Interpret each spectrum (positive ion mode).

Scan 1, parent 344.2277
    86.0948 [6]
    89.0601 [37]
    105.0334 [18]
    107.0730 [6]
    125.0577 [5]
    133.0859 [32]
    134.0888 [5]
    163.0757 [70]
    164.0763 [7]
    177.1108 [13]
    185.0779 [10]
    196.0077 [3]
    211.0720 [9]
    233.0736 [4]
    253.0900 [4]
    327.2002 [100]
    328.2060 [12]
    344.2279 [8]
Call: Likely heptaethylene glycol, OCCOCCOCCOCCOCCOCCOCCO (C14H30O8, [M+NH4]+). Class: Organooxygen compounds. Estimated probability 0.90. Observed at 2.1 min.
Ranked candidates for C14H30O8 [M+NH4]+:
- heptaethylene glycol, OCCOCCOCCOCCOCCOCCOCCO, p=90%
- not listed, p=10%
Peak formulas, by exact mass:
- 89.0601 C4H9O2+
- 105.0334 C7H5O+
- 133.0859 C6H13O3+
- 163.0757 C10H11O2+
- 327.2002 C14H31O8+ loss of NH3
- 344.2279 C14H34NO8+ precursor

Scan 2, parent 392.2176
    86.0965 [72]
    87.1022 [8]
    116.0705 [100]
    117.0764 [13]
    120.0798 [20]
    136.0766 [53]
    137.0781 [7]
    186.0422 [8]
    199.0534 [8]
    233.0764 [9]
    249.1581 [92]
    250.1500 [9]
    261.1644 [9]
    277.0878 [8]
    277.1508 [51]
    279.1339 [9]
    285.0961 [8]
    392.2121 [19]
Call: Ion C20H30N3O5+, likely [M+H]+ of C20H29N3O5; structure open. Class: Carboxylic acids and derivatives. Estimated probability 0.82. Observed at 2.1 min.
Ranked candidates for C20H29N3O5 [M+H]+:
- Leu-Tyr-Pro, CC(C)CC(N)C(=O)NC(Cc1ccc(O)cc1)C(=O)N1CCCC1C(=O)O, p=15%
- Ile-Tyr-Pro, CCC(C)C(N)C(=O)NC(Cc1ccc(O)cc1)C(=O)N1CCCC1C(=O)O, p=12%
- Tyr-Leu-Pro, CC(C)CC(NC(=O)C(N)Cc1ccc(O)cc1)C(=O)N1CCCC1C(=O)O, p=8%
- not listed, p=65%
Peak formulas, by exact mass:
- 86.0965 C5H12N+
- 116.0705 C5H10NO2+
- 120.0798 C8H10N+
- 249.1581 C14H21N2O2+
- 279.1339 C14H19N2O4+

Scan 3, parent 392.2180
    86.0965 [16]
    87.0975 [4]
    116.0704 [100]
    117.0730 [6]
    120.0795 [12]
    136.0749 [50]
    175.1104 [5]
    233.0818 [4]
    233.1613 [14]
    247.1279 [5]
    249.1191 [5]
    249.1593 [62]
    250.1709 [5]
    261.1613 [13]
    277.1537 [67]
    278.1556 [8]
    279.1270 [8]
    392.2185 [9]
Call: Ion C20H30N3O5+, likely [M+H]+ of C20H29N3O5; structure open. Class: Carboxylic acids and derivatives. Estimated probability 0.91. Observed at 2.2 min.
Ranked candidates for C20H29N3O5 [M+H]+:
- Leu-Tyr-Pro, CC(C)CC(N)C(=O)NC(Cc1ccc(O)cc1)C(=O)N1CCCC1C(=O)O, p=20%
- Ile-Tyr-Pro, CCC(C)C(N)C(=O)NC(Cc1ccc(O)cc1)C(=O)N1CCCC1C(=O)O, p=11%
- not listed, p=69%
Peak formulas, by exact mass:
- 86.0965 C5H12N+
- 116.0704 C5H10NO2+
- 136.0749 C8H10NO+
- 247.1279 C10H19N2O5+
- 249.1593 C14H21N2O2+
- 277.1537 C15H21N2O3+
- 392.2185 C20H30N3O5+ precursor

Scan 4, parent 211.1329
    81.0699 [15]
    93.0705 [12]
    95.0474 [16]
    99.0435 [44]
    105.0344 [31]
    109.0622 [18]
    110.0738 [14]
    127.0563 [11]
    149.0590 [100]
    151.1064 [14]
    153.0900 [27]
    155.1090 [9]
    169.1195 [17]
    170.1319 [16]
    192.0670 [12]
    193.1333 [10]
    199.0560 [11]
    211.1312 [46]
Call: Ion C12H19O3+, likely [M+H]+ of C12H18O3; structure open. A better scan would help confirm this. Estimated probability 0.92. Observed at 2.2 min.
Peak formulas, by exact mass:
- 81.0699 C6H9+
- 93.0705 C7H9+
- 99.0435 C5H7O2+
- 149.0590 C9H9O2+ loss of C3H10O
- 153.0900 C9H13O2+ loss of C3H6O
- 211.1312 C12H19O3+ precursor

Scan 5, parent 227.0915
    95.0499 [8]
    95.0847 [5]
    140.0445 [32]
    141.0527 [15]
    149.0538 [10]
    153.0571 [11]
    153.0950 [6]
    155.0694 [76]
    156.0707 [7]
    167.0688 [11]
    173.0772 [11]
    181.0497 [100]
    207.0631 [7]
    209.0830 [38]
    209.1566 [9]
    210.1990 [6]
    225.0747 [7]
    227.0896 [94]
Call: Ion C11H15O5+, likely [M+H]+ of C11H14O5; structure open. Estimated probability 0.86. Observed at 2.2 min.
Ranked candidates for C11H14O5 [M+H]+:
- COc1cc(C(=O)CCO)cc(OC)c1O, p=28%
- not listed, p=72%
Peak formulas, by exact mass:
- 95.0499 C6H7O+
- 95.0847 C7H11+
- 155.0694 C8H11O3+ loss of C3H4O2
- 181.0497 C9H9O4+ loss of C2H6O
- 227.0896 C11H15O5+ precursor

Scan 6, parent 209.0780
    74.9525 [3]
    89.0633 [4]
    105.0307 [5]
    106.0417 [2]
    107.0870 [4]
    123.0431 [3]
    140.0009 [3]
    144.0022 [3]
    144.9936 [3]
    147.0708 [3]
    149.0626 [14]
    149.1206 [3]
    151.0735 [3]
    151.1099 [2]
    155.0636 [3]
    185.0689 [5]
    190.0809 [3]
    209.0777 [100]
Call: Tentative composition C9H14NaO4+. A better scan would help confirm this. Observed at 2.2 min.

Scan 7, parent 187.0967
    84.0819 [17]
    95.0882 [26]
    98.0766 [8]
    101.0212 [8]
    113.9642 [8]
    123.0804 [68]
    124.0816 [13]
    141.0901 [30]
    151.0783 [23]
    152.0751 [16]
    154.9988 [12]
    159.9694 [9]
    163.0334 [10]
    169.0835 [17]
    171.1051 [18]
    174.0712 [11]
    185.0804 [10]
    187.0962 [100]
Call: Mass differences fit CH2O2 to 141.0901, CH2O2 + H2O to 123.0804. By mass alone: 123.0804 C8H11O+. Observed at 2.2 min.

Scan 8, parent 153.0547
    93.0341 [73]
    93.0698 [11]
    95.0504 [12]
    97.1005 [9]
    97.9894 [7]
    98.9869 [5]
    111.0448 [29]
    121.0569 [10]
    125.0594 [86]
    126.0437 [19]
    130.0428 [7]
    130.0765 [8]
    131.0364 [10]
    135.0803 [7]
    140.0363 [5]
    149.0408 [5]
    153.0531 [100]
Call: Ion C8H9O3+, likely [M+H]+ of C8H8O3; structure open. A better scan would help confirm this. Estimated probability 0.80. Observed at 2.2 min.
Ranked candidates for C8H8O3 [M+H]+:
- Vanillin, COc1cc(C=O)ccc1O, p=12%
- (6-oxocyclohexa-1,3-dien-1-yl) acetate, CC(=O)OC1=CC=CCC1=O, p=6%
- (4-oxocyclohexa-1,5-dien-1-yl) acetate, CC(=O)OC1=CCC(=O)C=C1, p=5%
- 3-Methylsalicylic acid, Cc1cccc(C(=O)O)c1O, p=4%
- not listed, p=73%
Peak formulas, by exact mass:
- 93.0341 C6H5O+ loss of C2H4O2
- 111.0448 C6H7O2+ loss of C2H2O
- 125.0594 C7H9O2+ loss of CO
- 153.0531 C8H9O3+ precursor

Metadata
Organism: Homo sapiens
Mass spectrometer: maXis
Preparation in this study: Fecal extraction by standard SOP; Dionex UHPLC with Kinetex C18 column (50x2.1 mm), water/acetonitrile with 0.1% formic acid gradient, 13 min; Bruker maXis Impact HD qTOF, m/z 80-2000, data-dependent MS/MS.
Sample metadata: material: feces
Dataset: Danone fermentation study
Repository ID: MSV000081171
